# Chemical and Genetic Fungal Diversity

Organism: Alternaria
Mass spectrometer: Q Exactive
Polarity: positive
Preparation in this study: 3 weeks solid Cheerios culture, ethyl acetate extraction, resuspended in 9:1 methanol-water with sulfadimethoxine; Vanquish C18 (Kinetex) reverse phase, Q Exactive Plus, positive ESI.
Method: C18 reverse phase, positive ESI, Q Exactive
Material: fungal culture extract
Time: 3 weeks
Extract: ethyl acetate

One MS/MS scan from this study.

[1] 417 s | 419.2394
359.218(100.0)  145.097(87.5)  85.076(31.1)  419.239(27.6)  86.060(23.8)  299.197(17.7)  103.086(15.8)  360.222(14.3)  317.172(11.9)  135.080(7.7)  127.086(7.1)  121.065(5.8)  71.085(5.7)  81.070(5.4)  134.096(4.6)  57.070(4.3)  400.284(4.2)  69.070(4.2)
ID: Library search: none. Tentative formulas, best first: C20H31N6O4+ (89% of fragment height). Losses from the precursor: C2H4O2 to 359.218. Small ions: 145.097 C6H13N2O2+, 135.080 C9H11O+, 127.086 C6H11N2O+, 121.065 C8H9O+, 103.086 C4H11N2O+, 86.060 C4H8NO+, 85.076 C4H9N2+, 81.070 C6H9+, 71.085 C5H11+.
